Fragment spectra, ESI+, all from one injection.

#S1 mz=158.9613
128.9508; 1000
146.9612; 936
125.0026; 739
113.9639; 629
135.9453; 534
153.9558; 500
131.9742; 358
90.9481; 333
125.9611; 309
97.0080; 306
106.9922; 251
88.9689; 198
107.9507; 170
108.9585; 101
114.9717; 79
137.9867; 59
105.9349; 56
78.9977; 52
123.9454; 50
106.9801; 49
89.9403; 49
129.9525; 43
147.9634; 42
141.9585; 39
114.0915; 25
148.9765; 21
Likely inorganic or metal-containing ion. (p = 0.80). Elutes at 1.3 min.

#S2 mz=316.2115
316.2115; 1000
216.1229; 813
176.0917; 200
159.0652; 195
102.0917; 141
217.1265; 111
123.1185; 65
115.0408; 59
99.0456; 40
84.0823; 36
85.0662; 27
Tentatively COC(=O)CCC(=O)OCCN1C(C)(C)CC(O)CC1(C)C (C16H29NO5, [M+H]+). (p = 0.65). Elutes at 1.3 min.
Peak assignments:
m/z 316.2115 C16H30NO5+ (precursor)
m/z 216.1229 C10H18NO4+
m/z 176.0917 C7H14NO4+
m/z 159.0652 C7H11O4+
m/z 102.0917 C5H12NO+
Possible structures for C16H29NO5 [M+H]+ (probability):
COC(=O)CCC(=O)OCCN1C(C)(C)CC(O)CC1(C)C: 65%
C=C(CC(=O)OC)OOCCN1C(C)(C)CC(O)CC1(C)C: 6%
COC(=O)CCC(=O)OCCN1C(C)(C)CCC(O)C1(C)C: 3%
other: 26%

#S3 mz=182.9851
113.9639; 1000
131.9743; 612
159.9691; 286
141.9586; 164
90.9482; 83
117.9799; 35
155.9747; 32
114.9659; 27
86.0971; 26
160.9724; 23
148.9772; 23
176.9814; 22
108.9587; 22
Likely inorganic or metal-containing ion. (p = 0.80). Elutes at 1.3 min.

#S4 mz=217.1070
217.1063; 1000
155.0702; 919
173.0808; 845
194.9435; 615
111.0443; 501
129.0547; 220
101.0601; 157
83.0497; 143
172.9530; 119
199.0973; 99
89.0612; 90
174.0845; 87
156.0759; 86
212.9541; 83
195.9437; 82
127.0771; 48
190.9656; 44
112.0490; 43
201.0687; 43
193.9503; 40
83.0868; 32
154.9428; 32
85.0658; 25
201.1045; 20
Tentatively Lactone G (AA-DEG), O=C1CCCCC(=O)OCCOCCO1 (C10H16O5, [M+H]+). A better scan would help confirm this. (p = 0.58). Elutes at 1.4 min.
Peak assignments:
m/z 217.1063 C10H17O5+ (precursor)
m/z 199.0973 C10H15O4+ loss of H2O
m/z 173.0808 C8H13O4+ loss of C2H4O
m/z 129.0547 C6H9O3+ loss of C4H8O2
m/z 111.0443 C6H7O2+
m/z 101.0601 C5H9O2+
m/z 83.0497 C5H7O+
Possible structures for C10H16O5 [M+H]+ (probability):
Lactone G (AA-DEG), O=C1CCCCC(=O)OCCOCCO1: 58%
other: 42%

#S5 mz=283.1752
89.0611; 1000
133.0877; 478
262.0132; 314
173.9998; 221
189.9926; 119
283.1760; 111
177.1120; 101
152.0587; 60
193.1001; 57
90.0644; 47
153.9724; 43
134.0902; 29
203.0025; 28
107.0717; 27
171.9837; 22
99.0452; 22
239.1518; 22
Ion formula C12H27O7+; adduct and structure open. A better scan would help confirm this. Elutes at 1.4 min.

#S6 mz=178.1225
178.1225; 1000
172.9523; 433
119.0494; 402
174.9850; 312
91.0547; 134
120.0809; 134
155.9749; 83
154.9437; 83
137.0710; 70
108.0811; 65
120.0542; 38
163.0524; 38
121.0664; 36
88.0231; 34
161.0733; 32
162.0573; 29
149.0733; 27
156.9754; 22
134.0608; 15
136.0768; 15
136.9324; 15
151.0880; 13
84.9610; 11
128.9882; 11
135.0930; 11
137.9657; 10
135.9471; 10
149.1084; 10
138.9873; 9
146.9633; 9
Ion formula C11H16NO+; adduct and structure open. Elutes at 1.4 min.

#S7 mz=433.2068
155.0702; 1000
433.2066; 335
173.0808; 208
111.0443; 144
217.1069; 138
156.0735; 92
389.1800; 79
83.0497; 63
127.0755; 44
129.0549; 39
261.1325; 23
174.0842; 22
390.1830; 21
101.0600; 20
Tentatively 1,4,7,14,17,20-hexaoxacyclohexacosane-8,13,21,26-tetrone, O=C1CCCCC(=O)OCCOCCOC(=O)CCCCC(=O)OCCOCCO1 (C20H32O10, [M+H]+). Likely class: Carboxylic acids and derivatives. (p = 0.67). Elutes at 1.4 min.
Peak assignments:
m/z 433.2066 C20H33O10+ (precursor)
m/z 389.1800 C18H29O9+ loss of C2H4O
m/z 217.1069 C10H17O5+
m/z 173.0808 C8H13O4+
m/z 127.0755 C7H11O2+
m/z 111.0443 C6H7O2+
m/z 83.0497 C5H7O+
Possible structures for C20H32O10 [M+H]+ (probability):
1,4,7,14,17,20-hexaoxacyclohexacosane-8,13,21,26-tetrone, O=C1CCCCC(=O)OCCOCCOC(=O)CCCCC(=O)OCCOCCO1: 67%
other: 33%

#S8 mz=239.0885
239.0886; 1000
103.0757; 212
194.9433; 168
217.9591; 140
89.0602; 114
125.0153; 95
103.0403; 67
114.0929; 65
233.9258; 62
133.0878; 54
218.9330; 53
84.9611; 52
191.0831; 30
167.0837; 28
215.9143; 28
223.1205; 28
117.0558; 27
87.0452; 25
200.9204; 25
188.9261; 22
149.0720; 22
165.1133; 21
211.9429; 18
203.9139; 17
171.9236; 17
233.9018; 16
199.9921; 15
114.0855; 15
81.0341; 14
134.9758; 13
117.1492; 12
Ion formula C10H16NaO5+; adduct and structure open. This ion alone may not settle the call. Elutes at 1.4 min.

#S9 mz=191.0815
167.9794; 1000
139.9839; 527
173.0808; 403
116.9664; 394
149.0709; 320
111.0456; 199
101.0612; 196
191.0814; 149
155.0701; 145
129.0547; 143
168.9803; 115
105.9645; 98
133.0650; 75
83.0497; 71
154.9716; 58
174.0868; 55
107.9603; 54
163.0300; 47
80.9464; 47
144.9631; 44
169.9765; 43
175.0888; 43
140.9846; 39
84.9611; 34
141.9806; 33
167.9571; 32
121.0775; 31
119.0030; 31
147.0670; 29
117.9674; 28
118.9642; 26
Likely inorganic or metal-containing ion. A better scan would help confirm this. (p = 0.78). Elutes at 1.4 min.

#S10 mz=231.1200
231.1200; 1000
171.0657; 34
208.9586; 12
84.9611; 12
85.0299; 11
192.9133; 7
Ion formula probably C9H20NaO5+. A better scan would help confirm this. Elutes at 1.4 min.

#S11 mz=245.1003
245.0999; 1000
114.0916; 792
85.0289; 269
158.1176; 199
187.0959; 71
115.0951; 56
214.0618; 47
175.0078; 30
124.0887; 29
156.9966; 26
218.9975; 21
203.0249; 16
Ranked ion formulas (unconfirmed): C10H14N4NaO2+ (score 0.11, explains 58%). Elutes at 1.4 min.

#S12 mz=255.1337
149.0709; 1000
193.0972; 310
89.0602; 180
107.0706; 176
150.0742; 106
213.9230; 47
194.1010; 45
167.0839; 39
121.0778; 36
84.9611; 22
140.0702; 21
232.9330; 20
Tentatively Cc1ccc(NC(=O)OCCOCCO)cc1N or a related isomer (C12H18N2O4, [M+H]+). Likely class: Benzene and substituted derivatives. (p = 0.51). Elutes at 1.4 min.
Peak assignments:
m/z 193.0972 C10H13N2O2+ loss of C2H6O2
m/z 149.0709 C8H9N2O+
m/z 107.0706 C4H11O3+
m/z 89.0602 C4H9O2+
Possible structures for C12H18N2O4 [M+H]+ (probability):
Cc1ccc(NC(=O)OCCOCCO)cc1N: 39%
Cc1ccc(N)cc1NC(=O)OCCOCCO: 21%
Cc1c(N)cccc1NC(=O)OCCOCCO: 15%
other: 25%

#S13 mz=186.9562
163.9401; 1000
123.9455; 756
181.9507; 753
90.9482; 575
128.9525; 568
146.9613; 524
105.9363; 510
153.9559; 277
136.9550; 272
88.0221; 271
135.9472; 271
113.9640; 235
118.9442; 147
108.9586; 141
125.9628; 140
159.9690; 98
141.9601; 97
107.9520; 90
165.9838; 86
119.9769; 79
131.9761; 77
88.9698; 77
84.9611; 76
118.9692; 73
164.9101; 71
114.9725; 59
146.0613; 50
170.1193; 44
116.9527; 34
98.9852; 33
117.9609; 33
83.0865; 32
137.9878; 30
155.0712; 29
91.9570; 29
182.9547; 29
Likely inorganic or metal-containing ion. (p = 0.80). Elutes at 1.4 min.

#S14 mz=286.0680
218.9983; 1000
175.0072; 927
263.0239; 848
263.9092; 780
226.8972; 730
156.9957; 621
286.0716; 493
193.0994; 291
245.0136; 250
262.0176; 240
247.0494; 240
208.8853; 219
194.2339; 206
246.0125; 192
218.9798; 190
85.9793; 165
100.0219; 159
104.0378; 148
Likely inorganic or metal-containing ion. A better scan would help confirm this. (p = 0.78). Elutes at 1.4 min.

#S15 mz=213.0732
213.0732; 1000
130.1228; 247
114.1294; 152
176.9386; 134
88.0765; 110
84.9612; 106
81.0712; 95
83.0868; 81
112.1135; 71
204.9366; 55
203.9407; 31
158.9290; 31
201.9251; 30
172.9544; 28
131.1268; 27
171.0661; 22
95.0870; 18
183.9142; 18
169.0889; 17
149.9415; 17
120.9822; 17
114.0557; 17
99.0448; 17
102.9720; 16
Ion formula probably C8H14NaO5+. A better scan would help confirm this. Elutes at 1.4 min.

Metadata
Organism or sample type: Homo sapiens
Mass spectrometer: Q Exactive
Preparation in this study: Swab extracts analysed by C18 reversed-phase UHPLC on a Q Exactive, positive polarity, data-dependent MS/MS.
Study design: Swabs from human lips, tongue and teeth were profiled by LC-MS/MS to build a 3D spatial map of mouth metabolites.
Material: mouth swab
Method: C18 RP-UHPLC, Q Exactive, positive mode
Title: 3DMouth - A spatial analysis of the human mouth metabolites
Keywords: Human, Swab, Mouth, Teeth
MassIVE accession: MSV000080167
